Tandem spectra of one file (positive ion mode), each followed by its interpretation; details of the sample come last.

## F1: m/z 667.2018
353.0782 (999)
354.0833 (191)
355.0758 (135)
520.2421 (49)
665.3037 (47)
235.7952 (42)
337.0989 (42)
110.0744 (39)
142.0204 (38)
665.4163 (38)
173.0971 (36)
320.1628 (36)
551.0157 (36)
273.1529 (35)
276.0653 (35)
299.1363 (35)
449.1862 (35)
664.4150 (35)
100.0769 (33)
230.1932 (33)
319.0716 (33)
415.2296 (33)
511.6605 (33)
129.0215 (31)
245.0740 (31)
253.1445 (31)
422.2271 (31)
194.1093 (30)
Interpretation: Best ion formula, uncertain: C32H36NaO14+. This scan alone may not settle the call. tR 5.4 min.

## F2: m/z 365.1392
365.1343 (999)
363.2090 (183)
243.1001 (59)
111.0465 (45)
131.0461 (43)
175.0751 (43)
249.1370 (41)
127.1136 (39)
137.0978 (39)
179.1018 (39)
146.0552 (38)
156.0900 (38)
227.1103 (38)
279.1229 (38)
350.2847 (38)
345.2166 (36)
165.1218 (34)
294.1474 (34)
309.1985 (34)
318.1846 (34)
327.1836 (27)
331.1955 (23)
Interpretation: Best ion formula, uncertain: C20H22NaO5+. Another ion of the same compound would help confirm this. tR 4.4 min.

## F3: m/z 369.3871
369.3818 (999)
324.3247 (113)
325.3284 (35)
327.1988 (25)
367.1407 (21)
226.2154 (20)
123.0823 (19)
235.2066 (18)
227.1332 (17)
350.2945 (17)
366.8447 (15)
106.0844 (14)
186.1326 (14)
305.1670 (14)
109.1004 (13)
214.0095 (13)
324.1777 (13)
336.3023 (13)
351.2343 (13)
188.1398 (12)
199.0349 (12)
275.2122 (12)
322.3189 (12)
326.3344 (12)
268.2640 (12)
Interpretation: The ion is C23H49N2O+. This scan alone may not settle the call. tR 6.4 min.

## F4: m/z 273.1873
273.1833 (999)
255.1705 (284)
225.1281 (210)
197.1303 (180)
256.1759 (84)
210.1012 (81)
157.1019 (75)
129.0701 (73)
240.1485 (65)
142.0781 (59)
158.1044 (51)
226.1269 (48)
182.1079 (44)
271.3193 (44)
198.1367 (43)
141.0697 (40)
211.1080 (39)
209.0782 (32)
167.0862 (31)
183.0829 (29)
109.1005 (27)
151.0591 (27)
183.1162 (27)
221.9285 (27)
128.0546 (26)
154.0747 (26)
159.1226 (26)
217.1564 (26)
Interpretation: [M+H]+ of C18H24O2; best candidate, uncertain: Galaxolidone, CC1COC(=O)c2cc3c(cc21)C(C)(C)C(C)C3(C)C. tR 6.2 min.
Peak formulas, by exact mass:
- m/z 273.1833 precursor
- m/z 255.1705 C18H23O+ loss of H2O
- m/z 225.1281 C16H17O+ loss of C2H8O
- m/z 217.1564 C15H21O+ loss of C3H4O
- m/z 211.1080 C15H15O+ loss of C3H10O
- m/z 197.1303 C15H17+ loss of C3H8O2
- m/z 183.1162 C14H15+ loss of C4H10O2
- m/z 157.1019 C12H13+
- m/z 141.0697 C11H9+
- m/z 129.0701 C10H9+
- m/z 109.1005 C8H13+
Chance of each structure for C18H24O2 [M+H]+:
- Galaxolidone, CC1COC(=O)c2cc3c(cc21)C(C)(C)C(C)C3(C)C 0.60
- none of these 0.40

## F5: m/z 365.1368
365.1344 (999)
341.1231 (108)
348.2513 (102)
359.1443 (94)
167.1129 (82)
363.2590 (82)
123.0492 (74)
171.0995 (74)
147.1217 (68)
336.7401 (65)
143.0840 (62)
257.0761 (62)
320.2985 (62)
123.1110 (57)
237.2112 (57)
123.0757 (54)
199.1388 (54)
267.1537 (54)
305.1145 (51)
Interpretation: The ion is C20H22NaO5+. Another ion of the same compound would help confirm this. tR 5.6 min.

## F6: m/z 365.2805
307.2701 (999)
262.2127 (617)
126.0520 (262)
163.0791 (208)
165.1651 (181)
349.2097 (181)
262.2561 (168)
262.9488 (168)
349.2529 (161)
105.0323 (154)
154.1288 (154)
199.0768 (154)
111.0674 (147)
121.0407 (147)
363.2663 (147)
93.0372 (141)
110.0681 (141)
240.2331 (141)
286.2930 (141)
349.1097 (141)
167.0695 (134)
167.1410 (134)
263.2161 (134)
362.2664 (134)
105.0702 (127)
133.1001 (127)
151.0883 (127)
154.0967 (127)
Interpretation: [M+Na]+ of C19H38N2O3; a weak lead is Lauramidopropyl betaine, CCCCCCCCCCCC(=O)NCCC[N+](C)(C)CC(=O)[O-] or something close to it. This scan alone may not settle the call. tR 4.6 min.
Peak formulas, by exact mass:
- m/z 240.2331 C15H30NO+
- m/z 167.0695 C9H11O3+
- m/z 133.1001 C10H13+
- m/z 126.0520 C4H9NNaO2+
- m/z 105.0702 C8H9+
Chance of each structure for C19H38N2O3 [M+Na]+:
- Lauramidopropyl betaine, CCCCCCCCCCCC(=O)NCCC[N+](C)(C)CC(=O)[O-] 0.60
- none of these 0.40

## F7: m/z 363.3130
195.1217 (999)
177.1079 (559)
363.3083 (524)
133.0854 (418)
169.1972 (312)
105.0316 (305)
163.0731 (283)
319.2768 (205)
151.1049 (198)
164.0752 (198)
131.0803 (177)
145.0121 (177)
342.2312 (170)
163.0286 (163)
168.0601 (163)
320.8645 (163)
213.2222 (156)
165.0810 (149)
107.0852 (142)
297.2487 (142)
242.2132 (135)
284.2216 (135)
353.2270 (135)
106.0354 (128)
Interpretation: [M+H]+ of C20H42O5; a weak lead is 3,6,9,12-Tetraoxatetracosan-1-ol, CCCCCCCCCCCCOCCOCCOCCOCCO or something close to it. Some main peaks are unassigned, so the spectrum may be mixed. tR 6.7 min.

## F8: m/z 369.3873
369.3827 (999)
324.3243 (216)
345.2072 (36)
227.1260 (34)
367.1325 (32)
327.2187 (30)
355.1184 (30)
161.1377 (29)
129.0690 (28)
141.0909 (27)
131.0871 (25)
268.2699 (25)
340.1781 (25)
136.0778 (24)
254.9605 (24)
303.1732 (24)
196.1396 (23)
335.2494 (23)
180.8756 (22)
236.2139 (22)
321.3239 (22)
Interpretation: The ion is C23H49N2O+. This scan alone may not settle the call. tR 6.4 min.

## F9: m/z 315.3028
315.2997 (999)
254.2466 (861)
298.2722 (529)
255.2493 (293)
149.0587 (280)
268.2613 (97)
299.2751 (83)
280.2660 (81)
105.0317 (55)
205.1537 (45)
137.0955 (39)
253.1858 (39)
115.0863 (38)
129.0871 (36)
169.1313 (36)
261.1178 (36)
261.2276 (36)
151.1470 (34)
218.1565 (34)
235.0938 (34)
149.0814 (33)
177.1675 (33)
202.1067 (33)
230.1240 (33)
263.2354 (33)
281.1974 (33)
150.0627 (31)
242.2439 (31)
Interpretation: Ion C18H39N2O2+, likely [M+H]+ of C18H38N2O2; structure open. This scan alone may not settle the call. tR 5.0 min.
Peak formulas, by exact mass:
- m/z 315.2997 precursor
- m/z 298.2722 C18H36NO2+ loss of NH3
- m/z 268.2613 C17H34NO+ loss of CH5NO
- m/z 254.2466 C16H32NO+ loss of C2H7NO
- m/z 169.1313 C9H17N2O+
- m/z 151.1470 C11H19+
- m/z 137.0955 C9H13O+
- m/z 115.0863 C5H11N2O+
Chance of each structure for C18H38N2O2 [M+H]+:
- N-[2-(2-hydroxyethylamino)ethyl]tetradecanamide, CCCCCCCCCCCCCC(=O)NCCNCCO 0.10
- none of these 0.90

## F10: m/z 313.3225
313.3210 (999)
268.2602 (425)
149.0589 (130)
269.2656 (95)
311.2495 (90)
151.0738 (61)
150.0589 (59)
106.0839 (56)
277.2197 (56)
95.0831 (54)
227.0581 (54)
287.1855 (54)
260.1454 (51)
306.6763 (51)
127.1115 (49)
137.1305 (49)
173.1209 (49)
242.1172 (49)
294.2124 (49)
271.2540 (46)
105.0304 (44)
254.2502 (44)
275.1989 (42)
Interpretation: Best ion formula, uncertain: C19H41N2O+. tR 5.2 min.

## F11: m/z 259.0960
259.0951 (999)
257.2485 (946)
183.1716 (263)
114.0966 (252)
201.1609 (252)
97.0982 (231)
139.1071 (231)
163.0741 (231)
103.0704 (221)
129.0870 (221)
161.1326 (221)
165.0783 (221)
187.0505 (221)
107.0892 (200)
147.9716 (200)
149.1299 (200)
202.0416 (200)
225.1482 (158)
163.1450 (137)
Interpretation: Best ion formula, uncertain: C13H16NaO4+. Another ion of the same compound would help confirm this. Some main peaks are unassigned, so the spectrum may be mixed. tR 4.2 min.

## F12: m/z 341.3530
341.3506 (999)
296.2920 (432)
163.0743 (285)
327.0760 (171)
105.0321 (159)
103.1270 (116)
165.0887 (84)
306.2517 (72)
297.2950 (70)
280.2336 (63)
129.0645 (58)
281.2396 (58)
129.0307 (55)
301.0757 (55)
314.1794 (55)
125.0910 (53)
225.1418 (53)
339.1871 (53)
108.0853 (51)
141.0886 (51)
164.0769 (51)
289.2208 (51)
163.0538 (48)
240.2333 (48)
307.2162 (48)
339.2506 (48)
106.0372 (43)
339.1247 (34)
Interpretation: Best ion formula, uncertain: C21H45N2O+. This scan alone may not settle the call. tR 5.8 min.

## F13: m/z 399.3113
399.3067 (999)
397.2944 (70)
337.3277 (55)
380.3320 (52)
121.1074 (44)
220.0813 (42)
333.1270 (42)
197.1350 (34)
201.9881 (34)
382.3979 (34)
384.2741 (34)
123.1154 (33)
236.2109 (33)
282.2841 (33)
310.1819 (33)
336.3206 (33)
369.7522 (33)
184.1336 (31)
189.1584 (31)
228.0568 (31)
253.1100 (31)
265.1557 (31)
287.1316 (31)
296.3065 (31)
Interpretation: Best ion formula, uncertain: C21H44NaO5+. Another ion of the same compound would help confirm this. tR 6.7 min.

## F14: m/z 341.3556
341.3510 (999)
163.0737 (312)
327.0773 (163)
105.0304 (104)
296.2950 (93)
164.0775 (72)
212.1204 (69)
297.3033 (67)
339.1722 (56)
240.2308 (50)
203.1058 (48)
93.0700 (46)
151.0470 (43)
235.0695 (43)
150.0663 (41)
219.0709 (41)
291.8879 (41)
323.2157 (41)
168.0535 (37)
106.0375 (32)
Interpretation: Best ion formula, uncertain: C21H45N2O+. This scan alone may not settle the call. tR 5.8 min.

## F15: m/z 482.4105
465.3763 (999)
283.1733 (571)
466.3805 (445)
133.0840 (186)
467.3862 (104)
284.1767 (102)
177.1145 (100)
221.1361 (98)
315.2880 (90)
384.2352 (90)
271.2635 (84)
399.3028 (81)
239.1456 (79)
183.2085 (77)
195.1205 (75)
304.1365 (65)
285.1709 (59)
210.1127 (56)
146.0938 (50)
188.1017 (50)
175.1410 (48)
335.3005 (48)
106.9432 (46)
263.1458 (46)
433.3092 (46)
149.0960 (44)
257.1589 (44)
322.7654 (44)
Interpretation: Ion C25H56NO7+, likely [M+NH4]+ of C25H52O7; structure open. tR 6.7 min.
Peak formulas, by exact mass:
- m/z 465.3763 C25H53O7+ loss of NH3
- m/z 283.1733 C12H27O7+
- m/z 263.1458 C12H23O6+
- m/z 239.1456 C10H23O6+
- m/z 195.1205 C8H19O5+
- m/z 183.2085 C13H27+
- m/z 149.0960 C10H13O+
Chance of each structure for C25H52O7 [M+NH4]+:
- CCCCCCCCCCCCCOCCOCCOCCOCCOCCOCCO 0.33
- CC(C)CCCCCCCCCCOCCOCCOCCOCCOCCOCCO 0.15
- none of these 0.52

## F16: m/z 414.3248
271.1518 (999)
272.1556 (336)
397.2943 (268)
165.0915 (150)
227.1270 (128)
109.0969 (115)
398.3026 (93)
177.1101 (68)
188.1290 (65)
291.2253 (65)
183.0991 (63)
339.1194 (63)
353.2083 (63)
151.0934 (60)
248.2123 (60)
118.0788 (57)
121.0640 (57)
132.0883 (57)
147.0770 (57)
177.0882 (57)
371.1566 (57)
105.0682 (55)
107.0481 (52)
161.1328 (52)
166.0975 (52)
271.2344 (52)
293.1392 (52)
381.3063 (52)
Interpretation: Ion C23H44NO5+, likely [M+NH4]+ of C23H40O5; structure open. tR 6.5 min.
Peak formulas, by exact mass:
- m/z 397.2943 C23H41O5+ loss of NH3
- m/z 271.1518 C14H23O5+
- m/z 227.1270 C12H19O4+
- m/z 188.1290 C9H18NO3+
- m/z 183.0991 C10H15O3+
- m/z 177.0882 C11H13O2+
- m/z 165.0915 C10H13O2+
- m/z 161.1328 C12H17+
- m/z 121.0640 C8H9O+
- m/z 107.0481 C7H7O+
- m/z 105.0682 C8H9+
Chance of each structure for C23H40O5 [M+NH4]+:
- CCCCCCC(C)(C)c1ccc(OCCOCCOCCOCCO)cc1 0.49
- nonoxynol 4, CCCCCCCCCc1ccc(OCCOCCOCCOCCO)cc1 0.11
- none of these 0.40

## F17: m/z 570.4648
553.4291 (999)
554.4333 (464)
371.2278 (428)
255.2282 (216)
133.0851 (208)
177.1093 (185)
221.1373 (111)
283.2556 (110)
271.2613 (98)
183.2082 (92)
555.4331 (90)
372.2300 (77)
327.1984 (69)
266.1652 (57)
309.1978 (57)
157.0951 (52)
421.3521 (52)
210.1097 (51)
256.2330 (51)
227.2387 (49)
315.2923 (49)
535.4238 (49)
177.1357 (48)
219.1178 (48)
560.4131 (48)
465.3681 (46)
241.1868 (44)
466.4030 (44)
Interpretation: Best ion formula, uncertain: C29H64NO9+. tR 6.7 min.
Peak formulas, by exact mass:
- m/z 553.4291 C29H61O9+ loss of NH3
- m/z 535.4238 C29H59O8+ loss of H2O + NH3
- m/z 421.3521 C23H49O6+
- m/z 371.2278 C16H35O9+
- m/z 327.1984 C14H31O8+
- m/z 271.2613 C17H35O2+
- m/z 255.2282 C16H31O2+
- m/z 221.1373 C10H21O5+
- m/z 210.1097 C11H16NO3+
- m/z 183.2082 C13H27+
- m/z 177.1093 C8H17O4+
- m/z 133.0851 C6H13O3+
Chance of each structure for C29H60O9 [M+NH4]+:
- CCCCCCCCCCCCCOCCOCCOCCOCCOCCOCCOCCOCCO 0.28
- CC(C)CCCCCCCCCCOCCOCCOCCOCCOCCOCCOCCOCCO 0.04
- none of these 0.68

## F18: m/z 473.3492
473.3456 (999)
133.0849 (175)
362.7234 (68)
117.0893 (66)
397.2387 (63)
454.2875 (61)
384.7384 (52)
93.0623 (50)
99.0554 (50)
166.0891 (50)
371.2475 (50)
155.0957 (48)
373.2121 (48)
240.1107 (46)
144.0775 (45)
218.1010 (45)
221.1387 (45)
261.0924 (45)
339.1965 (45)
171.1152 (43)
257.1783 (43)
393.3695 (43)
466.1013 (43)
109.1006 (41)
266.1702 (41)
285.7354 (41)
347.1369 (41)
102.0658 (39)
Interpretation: Best ion formula, uncertain: C26H49O7+. This scan alone may not settle the call. tR 6.5 min.

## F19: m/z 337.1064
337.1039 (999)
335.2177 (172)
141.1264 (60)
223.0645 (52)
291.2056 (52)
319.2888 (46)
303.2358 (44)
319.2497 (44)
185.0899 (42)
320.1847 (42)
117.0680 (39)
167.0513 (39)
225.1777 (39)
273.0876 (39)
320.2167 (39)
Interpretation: Best ion formula, uncertain: C18H18NaO5+. Another ion of the same compound would help confirm this. tR 5.4 min.

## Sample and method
Sample origin: Homo sapiens
Acquired on: maXis
Preparation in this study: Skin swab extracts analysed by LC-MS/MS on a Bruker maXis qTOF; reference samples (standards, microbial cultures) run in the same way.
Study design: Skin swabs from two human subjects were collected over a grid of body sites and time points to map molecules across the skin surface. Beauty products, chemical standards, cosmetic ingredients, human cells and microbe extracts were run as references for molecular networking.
Material: skin swab
Title: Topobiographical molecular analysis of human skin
